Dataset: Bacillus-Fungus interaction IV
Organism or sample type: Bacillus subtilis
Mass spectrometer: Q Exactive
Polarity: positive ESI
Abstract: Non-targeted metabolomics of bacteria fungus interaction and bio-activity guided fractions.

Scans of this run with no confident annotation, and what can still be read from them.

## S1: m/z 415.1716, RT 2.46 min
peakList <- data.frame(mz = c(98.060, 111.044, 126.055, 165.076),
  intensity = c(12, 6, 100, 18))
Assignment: Candidate ion formulas, none certain: C18H27N2O9+ (100% of fragment height). Under C18H27N2O9+: assigned ions: 165.076 C6H13O5+, 126.055 C6H8NO2+, 111.044 C6H7O2+, 98.060 C5H8NO+.

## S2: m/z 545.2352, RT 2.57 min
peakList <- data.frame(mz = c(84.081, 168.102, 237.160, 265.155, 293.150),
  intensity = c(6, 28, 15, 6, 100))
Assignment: Small ions: 84.081 C5H10N+. Candidate ion formulas, none certain: C24H37N2O12+ (82% of fragment height).

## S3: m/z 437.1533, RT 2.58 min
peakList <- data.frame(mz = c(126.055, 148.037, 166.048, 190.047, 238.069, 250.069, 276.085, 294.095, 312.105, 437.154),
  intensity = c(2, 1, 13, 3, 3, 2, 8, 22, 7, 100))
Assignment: Candidate ion formulas, none certain: C18H26N2NaO9+ (100% of fragment height).

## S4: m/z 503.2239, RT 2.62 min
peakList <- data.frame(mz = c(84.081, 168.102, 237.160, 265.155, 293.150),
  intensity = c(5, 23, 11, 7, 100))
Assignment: Candidate ion formulas, none certain: C22H35N2O11+ (100% of fragment height). Top candidate: [M+H]+ of C22H34N2O11. Under C22H35N2O11+: peaks explained: 293.150 C15H21N2O4+, 265.155 C14H21N2O3+, 237.160 C13H21N2O2+, 168.102 C9H14NO2+, 84.081 C5H10N+.

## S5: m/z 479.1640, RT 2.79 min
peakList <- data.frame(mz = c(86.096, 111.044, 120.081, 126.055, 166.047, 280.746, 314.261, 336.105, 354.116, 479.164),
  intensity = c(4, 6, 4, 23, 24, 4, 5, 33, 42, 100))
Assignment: Small ions: 120.081 C8H10N+, 86.096 C5H12N+. Candidate ion formulas, none certain: C20H28N2NaO10+ (82% of fragment height).

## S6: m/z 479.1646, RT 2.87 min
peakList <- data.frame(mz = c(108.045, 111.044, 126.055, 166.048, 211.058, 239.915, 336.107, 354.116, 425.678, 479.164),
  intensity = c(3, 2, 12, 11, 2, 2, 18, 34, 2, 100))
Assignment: Small ions: 111.044 C6H7O2+, 108.045 C6H6NO+.

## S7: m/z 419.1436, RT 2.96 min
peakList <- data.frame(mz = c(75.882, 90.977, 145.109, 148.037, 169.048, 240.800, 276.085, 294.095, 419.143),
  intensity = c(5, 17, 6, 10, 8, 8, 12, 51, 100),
  ion = c(NA, NA, NA, "C6H7NNaO2+", "C6H10NaO4+", NA, "C12H15NNaO5+", "C12H17NNaO6+", "C18H24N2NaO8+ (precursor)"))
Assignment: [M+Na]+ of C18H24N2O8; best candidate, uncertain: [C-]#[N+]C(C(=O)OCC(O)C(O)C(O)C(O)COC(=O)C([N+]#[C-])=C(C)C)=C(C)C.
Candidates for C18H24N2O8 [M+Na]+, with the chance of each: [C-]#[N+]C(C(=O)OCC(O)C(O)C(O)C(O)COC(=O)C([N+]#[C-])=C(C)C)=C(C)C: 0.65; something else: 0.35

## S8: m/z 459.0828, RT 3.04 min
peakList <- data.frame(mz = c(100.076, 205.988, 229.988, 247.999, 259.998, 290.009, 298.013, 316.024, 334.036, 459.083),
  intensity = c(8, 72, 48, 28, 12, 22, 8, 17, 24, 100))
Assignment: Unassigned.

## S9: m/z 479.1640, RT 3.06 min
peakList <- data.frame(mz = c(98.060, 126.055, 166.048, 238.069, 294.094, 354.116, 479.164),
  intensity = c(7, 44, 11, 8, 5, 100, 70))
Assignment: Small ions: 126.055 C6H8NO2+. Candidate ion formulas, none certain: C20H28N2NaO10+ (90% of fragment height).

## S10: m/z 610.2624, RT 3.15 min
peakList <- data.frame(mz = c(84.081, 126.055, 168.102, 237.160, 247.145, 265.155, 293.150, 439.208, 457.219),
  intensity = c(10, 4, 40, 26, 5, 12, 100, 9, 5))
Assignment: Small ions: 84.081 C5H10N+. Candidate ion formulas, none certain: C28H40N3O12+ (91% of fragment height).

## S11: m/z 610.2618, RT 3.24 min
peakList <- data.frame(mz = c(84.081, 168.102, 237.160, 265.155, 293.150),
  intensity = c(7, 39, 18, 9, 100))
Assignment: Small ions: 84.081 C5H10N+. Candidate ion formulas, none certain: C28H40N3O12+ (95% of fragment height).

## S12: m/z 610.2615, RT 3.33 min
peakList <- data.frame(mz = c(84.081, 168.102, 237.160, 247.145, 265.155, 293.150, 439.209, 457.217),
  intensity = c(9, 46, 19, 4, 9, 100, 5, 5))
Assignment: Small ions: 84.081 C5H10N+. Candidate ion formulas, none certain: C28H40N3O12+ (93% of fragment height).

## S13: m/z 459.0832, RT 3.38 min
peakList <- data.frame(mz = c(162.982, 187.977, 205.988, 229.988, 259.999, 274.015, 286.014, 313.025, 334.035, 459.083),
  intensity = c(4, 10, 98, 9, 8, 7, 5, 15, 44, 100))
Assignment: Losses from the precursor: C6H10O4 to 313.025. Candidate ion formulas, none certain: C19H20N2NaO8S+ (96% of fragment height).

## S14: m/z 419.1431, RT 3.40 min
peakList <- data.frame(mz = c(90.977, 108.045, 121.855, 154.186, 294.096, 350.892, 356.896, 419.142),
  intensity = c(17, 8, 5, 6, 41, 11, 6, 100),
  ion = c(NA, "C6H6NO+", NA, NA, "C12H17NNaO6+", NA, NA, "C18H24N2NaO8+ (precursor)"))
Assignment: [M+Na]+ of C18H24N2O8; best candidate, uncertain: [C-]#[N+]C(C(=O)OCC(O)C(O)C(O)C(O)COC(=O)C([N+]#[C-])=C(C)C)=C(C)C.
Candidates for C18H24N2O8 [M+Na]+, with the chance of each: [C-]#[N+]C(C(=O)OCC(O)C(O)C(O)C(O)COC(=O)C([N+]#[C-])=C(C)C)=C(C)C: 0.57; something else: 0.43

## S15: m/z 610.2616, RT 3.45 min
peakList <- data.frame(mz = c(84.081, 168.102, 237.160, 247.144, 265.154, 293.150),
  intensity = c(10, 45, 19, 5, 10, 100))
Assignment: Small ions: 84.081 C5H10N+. Candidate ion formulas, none certain: C28H40N3O12+ (94% of fragment height).

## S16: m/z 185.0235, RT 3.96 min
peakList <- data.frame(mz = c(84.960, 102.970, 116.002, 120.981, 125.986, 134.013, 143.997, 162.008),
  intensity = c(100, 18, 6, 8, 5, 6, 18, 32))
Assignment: Reads as calcium adduct ion (CaC5H9N2O3+).

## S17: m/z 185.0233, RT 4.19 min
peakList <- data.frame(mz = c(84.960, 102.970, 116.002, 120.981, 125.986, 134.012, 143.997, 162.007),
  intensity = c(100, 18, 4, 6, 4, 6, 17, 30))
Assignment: Reads as calcium adduct ion (CaC5H9N2O3+).

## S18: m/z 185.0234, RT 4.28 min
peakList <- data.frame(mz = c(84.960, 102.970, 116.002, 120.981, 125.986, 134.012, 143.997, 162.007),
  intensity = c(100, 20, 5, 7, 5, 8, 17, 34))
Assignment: Reads as calcium adduct ion (CaC5H9N2O3+).

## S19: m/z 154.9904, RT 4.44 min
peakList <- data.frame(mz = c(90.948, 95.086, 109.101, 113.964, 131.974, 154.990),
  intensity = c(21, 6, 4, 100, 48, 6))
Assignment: Reads as iron adduct ion (FeC4H7N2O+).

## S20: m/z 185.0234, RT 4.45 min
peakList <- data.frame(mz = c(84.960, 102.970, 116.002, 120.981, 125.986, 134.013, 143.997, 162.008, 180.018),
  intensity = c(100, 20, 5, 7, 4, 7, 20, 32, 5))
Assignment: Reads as calcium adduct ion (CaC5H9N2O3+).

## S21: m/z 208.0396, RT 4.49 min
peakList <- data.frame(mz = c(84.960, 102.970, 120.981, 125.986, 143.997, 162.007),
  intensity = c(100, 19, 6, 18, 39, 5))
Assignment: Reads as calcium adduct ion (CaC7H10N3O2+).

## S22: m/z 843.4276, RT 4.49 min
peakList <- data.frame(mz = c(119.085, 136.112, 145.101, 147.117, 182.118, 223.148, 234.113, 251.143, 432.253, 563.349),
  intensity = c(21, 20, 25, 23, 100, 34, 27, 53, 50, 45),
  ion = c("C9H11+", "C9H14N+", "C11H13+", "C11H15+", "C10H16NO2+", "C17H19+", "C13H16NO3+", "C18H19O+", "C28H34NO3+", "C34H47N2O5+"))
Assignment: Tentative composition C44H63N2O14+.

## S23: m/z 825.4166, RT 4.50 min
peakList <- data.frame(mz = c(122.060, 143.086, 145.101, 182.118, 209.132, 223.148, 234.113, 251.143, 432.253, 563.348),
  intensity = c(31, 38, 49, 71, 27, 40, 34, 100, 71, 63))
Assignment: Small ions: 145.101 C11H13+, 143.086 C11H11+.

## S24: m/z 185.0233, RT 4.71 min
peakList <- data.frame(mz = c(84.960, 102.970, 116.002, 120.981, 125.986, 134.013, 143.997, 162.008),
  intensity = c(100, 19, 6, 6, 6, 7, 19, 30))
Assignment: Reads as calcium adduct ion (CaC5H9N2O3+).

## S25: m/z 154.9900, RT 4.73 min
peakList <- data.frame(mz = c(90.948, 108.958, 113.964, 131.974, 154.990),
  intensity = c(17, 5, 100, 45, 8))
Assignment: Reads as inorganic or metal-containing ion.

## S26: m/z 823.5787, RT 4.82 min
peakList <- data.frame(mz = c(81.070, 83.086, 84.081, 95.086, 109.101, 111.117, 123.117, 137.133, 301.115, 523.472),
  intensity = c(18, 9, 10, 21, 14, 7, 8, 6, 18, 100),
  ion = c("C6H9+", "C6H11+", "C5H10N+", "C7H11+", "C8H13+", "C8H15+", "C9H15+", "C10H17+", NA, "C33H63O4+"))
Assignment: Tentatively CCCCCCCCCCCCCCC(=O)OCC(COP(=O)(O)OCC(O)COC(=O)C(N)CCCCN)OC(=O)CCCCCCCCCCCCCC or a related isomer (C42H83N2O11P, [M+H]+). Likely class: Glycerophospholipids.
Candidates for C42H83N2O11P [M+H]+, with the chance of each: CCCCCCCCCCCCCCC(=O)OCC(COP(=O)(O)OCC(O)COC(=O)C(N)CCCCN)OC(=O)CCCCCCCCCCCCCC: 0.32; CC(C)CCCCCCCCCCCC(=O)OCC(COP(=O)(O)OCC(O)COC(=O)C(N)CCCCN)OC(=O)CCCCCCCCCCCC(C)C (in silico): 0.06; something else: 0.62

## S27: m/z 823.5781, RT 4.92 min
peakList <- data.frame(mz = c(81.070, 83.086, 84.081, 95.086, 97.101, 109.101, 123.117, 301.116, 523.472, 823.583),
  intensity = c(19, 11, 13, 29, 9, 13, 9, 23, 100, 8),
  ion = c("C6H9+", "C6H11+", "C5H10N+", "C7H11+", "C7H13+", "C8H13+", "C9H15+", "C9H22N2O7P+", "C33H63O4+", "C42H84N2O11P+ (precursor)"))
Assignment: Tentatively CCCCCCCCCCCCCCC(=O)OCC(COP(=O)(O)OCC(O)COC(=O)C(N)CCCCN)OC(=O)CCCCCCCCCCCCCC or a related isomer (C42H83N2O11P, [M+H]+).
Candidates for C42H83N2O11P [M+H]+, with the chance of each: CCCCCCCCCCCCCCC(=O)OCC(COP(=O)(O)OCC(O)COC(=O)C(N)CCCCN)OC(=O)CCCCCCCCCCCCCC: 0.32; CC(C)CCCCCCCCCCCC(=O)OCC(COP(=O)(O)OCC(O)COC(=O)C(N)CCCCN)OC(=O)CCCCCCCCCCCC(C)C (in silico): 0.06; something else: 0.62

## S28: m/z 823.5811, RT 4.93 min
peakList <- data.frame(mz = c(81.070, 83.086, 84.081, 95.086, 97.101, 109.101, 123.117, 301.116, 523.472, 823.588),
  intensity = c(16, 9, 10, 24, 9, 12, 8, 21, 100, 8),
  ion = c("C6H9+", "C6H11+", "C5H10N+", "C7H11+", "C7H13+", "C8H13+", "C9H15+", NA, "C33H63O4+", "C42H84N2O11P+ (precursor)"))
Assignment: Tentatively CCCCCCCCCCCCCCC(=O)OCC(COP(=O)(O)OCC(O)COC(=O)C(N)CCCCN)OC(=O)CCCCCCCCCCCCCC or a related isomer (C42H83N2O11P, [M+H]+). Likely class: Glycerophospholipids.
Candidates for C42H83N2O11P [M+H]+, with the chance of each: CCCCCCCCCCCCCCC(=O)OCC(COP(=O)(O)OCC(O)COC(=O)C(N)CCCCN)OC(=O)CCCCCCCCCCCCCC: 0.32; CC(C)CCCCCCCCCCCC(=O)OCC(COP(=O)(O)OCC(O)COC(=O)C(N)CCCCN)OC(=O)CCCCCCCCCCCC(C)C (in silico): 0.06; something else: 0.62

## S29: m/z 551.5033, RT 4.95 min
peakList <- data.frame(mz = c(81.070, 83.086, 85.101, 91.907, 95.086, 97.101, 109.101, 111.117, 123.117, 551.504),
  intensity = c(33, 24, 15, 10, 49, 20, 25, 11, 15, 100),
  ion = c("C6H9+", "C6H11+", "C6H13+", NA, "C7H11+", "C7H13+", "C8H13+", "C8H15+", "C9H15+", "C35H67O4+ (precursor)"))
Assignment: Tentative composition C35H67O4+.

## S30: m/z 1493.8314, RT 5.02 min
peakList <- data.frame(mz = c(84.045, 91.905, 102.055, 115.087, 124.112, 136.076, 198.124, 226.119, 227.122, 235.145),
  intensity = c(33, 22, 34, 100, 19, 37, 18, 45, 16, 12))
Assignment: Tentative composition C74H115N12O20+. The selected precursor is its M+2 isotope peak.

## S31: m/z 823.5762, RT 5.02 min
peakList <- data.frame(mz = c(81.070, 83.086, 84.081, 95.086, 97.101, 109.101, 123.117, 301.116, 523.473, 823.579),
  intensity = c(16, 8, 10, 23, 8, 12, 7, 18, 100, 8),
  ion = c("C6H9+", "C6H11+", "C5H10N+", "C7H11+", "C7H13+", "C8H13+", "C9H15+", "C9H22N2O7P+", "C33H63O4+", "C42H84N2O11P+ (precursor)"))
Assignment: Tentatively CCCCCCCCCCCCCCC(=O)OCC(COP(=O)(O)OCC(O)COC(=O)C(N)CCCCN)OC(=O)CCCCCCCCCCCCCC or a related isomer (C42H83N2O11P, [M+H]+). Likely class: Glycerophospholipids.
Candidates for C42H83N2O11P [M+H]+, with the chance of each: CCCCCCCCCCCCCCC(=O)OCC(COP(=O)(O)OCC(O)COC(=O)C(N)CCCCN)OC(=O)CCCCCCCCCCCCCC: 0.32; CC(C)CCCCCCCCCCCC(=O)OCC(COP(=O)(O)OCC(O)COC(=O)C(N)CCCCN)OC(=O)CCCCCCCCCCCC(C)C (in silico): 0.06; something else: 0.62

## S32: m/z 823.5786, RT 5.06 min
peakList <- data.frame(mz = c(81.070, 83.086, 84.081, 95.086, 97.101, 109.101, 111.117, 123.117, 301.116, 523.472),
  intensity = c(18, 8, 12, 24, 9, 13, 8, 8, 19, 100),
  ion = c("C6H9+", "C6H11+", "C5H10N+", "C7H11+", "C7H13+", "C8H13+", "C8H15+", "C9H15+", NA, "C33H63O4+"))
Assignment: Tentatively CCCCCCCCCCCCCCC(=O)OCC(COP(=O)(O)OCC(O)COC(=O)C(N)CCCCN)OC(=O)CCCCCCCCCCCCCC or a related isomer (C42H83N2O11P, [M+H]+). Likely class: Glycerophospholipids.
Candidates for C42H83N2O11P [M+H]+, with the chance of each: CCCCCCCCCCCCCCC(=O)OCC(COP(=O)(O)OCC(O)COC(=O)C(N)CCCCN)OC(=O)CCCCCCCCCCCCCC: 0.32; CC(C)CCCCCCCCCCCC(=O)OCC(COP(=O)(O)OCC(O)COC(=O)C(N)CCCCN)OC(=O)CCCCCCCCCCCC(C)C (in silico): 0.06; something else: 0.62

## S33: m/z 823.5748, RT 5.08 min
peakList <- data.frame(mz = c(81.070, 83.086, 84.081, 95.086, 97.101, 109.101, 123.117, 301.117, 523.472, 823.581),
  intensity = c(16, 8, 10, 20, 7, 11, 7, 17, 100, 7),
  ion = c("C6H9+", "C6H11+", "C5H10N+", "C7H11+", "C7H13+", "C8H13+", "C9H15+", "C9H22N2O7P+", "C33H63O4+", "C42H84N2O11P+ (precursor)"))
Assignment: Tentatively CCCCCCCCCCCCCCC(=O)OCC(COP(=O)(O)OCC(O)COC(=O)C(N)CCCCN)OC(=O)CCCCCCCCCCCCCC or a related isomer (C42H83N2O11P, [M+H]+).
Candidates for C42H83N2O11P [M+H]+, with the chance of each: CCCCCCCCCCCCCCC(=O)OCC(COP(=O)(O)OCC(O)COC(=O)C(N)CCCCN)OC(=O)CCCCCCCCCCCCCC: 0.32; CC(C)CCCCCCCCCCCC(=O)OCC(COP(=O)(O)OCC(O)COC(=O)C(N)CCCCN)OC(=O)CCCCCCCCCCCC(C)C (in silico): 0.06; something else: 0.62

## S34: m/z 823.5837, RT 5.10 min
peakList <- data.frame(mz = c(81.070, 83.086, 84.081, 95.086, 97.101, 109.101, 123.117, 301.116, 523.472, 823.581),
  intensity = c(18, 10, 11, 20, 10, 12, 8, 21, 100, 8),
  ion = c("C6H9+", "C6H11+", "C5H10N+", "C7H11+", "C7H13+", "C8H13+", "C9H15+", "C9H22N2O7P+", "C33H63O4+", "C42H84N2O11P+ (precursor)"))
Assignment: Tentatively CCCCCCCCCCCCCCC(=O)OCC(COP(=O)(O)OCC(O)COC(=O)C(N)CCCCN)OC(=O)CCCCCCCCCCCCCC or a related isomer (C42H83N2O11P, [M+H]+). Likely class: Glycerophospholipids.
Candidates for C42H83N2O11P [M+H]+, with the chance of each: CCCCCCCCCCCCCCC(=O)OCC(COP(=O)(O)OCC(O)COC(=O)C(N)CCCCN)OC(=O)CCCCCCCCCCCCCC: 0.32; CC(C)CCCCCCCCCCCC(=O)OCC(COP(=O)(O)OCC(O)COC(=O)C(N)CCCCN)OC(=O)CCCCCCCCCCCC(C)C (in silico): 0.06; something else: 0.62
